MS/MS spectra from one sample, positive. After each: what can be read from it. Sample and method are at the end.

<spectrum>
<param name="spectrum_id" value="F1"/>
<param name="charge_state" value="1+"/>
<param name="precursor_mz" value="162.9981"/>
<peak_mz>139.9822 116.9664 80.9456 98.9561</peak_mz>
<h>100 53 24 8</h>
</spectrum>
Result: Reads as inorganic or metal-containing ion. (p = 0.80). Retention time: 3.2 min.

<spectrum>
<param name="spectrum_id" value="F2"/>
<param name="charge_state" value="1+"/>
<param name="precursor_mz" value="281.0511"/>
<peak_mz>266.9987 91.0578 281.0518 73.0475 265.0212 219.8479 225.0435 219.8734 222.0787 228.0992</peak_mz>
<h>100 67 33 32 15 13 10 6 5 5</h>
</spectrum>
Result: Reads as siloxane background ion. (p = 0.95). Retention time: 3.4 min.

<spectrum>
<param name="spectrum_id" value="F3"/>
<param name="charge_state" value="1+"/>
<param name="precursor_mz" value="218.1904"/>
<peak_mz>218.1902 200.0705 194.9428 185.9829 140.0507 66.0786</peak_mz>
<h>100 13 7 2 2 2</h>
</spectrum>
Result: Tentative composition C15H24N+. Retention time: 3.2 min.

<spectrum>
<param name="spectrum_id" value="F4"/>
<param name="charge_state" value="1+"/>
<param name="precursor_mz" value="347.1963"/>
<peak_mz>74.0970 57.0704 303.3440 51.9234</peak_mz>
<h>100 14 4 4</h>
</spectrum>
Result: Tentative composition C19H27N2O4+. (p = 0.54). Retention time: 3.3 min.
Annotated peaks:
- m/z 57.0704 C4H9+
- m/z 74.0970 C4H12N+

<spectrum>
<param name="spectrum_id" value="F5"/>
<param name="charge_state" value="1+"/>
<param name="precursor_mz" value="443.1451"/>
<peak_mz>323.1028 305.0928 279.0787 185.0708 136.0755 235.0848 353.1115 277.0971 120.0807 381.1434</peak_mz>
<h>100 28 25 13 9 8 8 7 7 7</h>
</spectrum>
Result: Low-mass fragments fit 136.0755 C8H10NO+, 120.0807 C8H10N+. Retention time: 3.2 min.

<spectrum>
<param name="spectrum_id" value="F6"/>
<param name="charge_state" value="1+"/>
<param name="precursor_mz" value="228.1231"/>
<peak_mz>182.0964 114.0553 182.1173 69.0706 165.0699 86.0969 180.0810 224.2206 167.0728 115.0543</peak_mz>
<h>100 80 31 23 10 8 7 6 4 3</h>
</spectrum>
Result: Tentative composition C11H18NO4+. (p = 0.70). Retention time: 3.3 min.
Annotated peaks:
- m/z 69.0706 C5H9+
- m/z 86.0969 C5H12N+
- m/z 114.0553 C5H8NO2+
- m/z 182.1173 C10H16NO2+ loss of CH2O2

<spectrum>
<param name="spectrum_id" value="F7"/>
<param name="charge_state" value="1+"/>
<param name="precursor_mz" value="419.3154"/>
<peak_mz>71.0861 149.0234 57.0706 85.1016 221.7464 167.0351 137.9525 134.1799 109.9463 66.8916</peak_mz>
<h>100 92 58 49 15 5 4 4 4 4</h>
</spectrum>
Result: Likely formula C26H42O4 ([M+H]+, ion C26H43O4+). (p = 0.97). Retention time: 3.2 min.
Annotated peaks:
- m/z 57.0706 C4H9+
- m/z 71.0861 C5H11+
- m/z 85.1016 C6H13+
- m/z 149.0234 C8H5O3+
- m/z 167.0351 C8H7O4+
Structure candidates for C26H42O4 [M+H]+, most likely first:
- Diisononyl phthalate, CC(C)CCCCCCOC(=O)c1ccccc1C(=O)OCCCCCCC(C)C, p=0.30
- Bis(3,5,5-trimethylhexyl) phthalate, CC(CCOC(=O)c1ccccc1C(=O)OCCC(C)CC(C)(C)C)CC(C)(C)C, p=0.05
- bis(2,4-dimethylheptyl) benzene-1,2-dicarboxylate, CCCC(C)CC(C)COC(=O)c1ccccc1C(=O)OCC(C)CC(C)CCC, p=0.03
- other, p=0.62

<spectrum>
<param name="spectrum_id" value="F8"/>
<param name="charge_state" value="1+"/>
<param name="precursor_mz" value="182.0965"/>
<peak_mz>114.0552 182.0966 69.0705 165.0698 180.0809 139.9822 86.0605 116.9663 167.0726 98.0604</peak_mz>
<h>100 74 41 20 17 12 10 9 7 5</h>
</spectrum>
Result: Ion formula C13H12N+; adduct and structure open. Retention time: 3.3 min.

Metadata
Listed for the study as a whole: Botrytis cinerea, Bacillus subtilis
Acquired on: Q Exactive HF
Sample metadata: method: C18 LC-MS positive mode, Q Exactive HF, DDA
Project: Botrytis-Bacillus - Interaction
Tags: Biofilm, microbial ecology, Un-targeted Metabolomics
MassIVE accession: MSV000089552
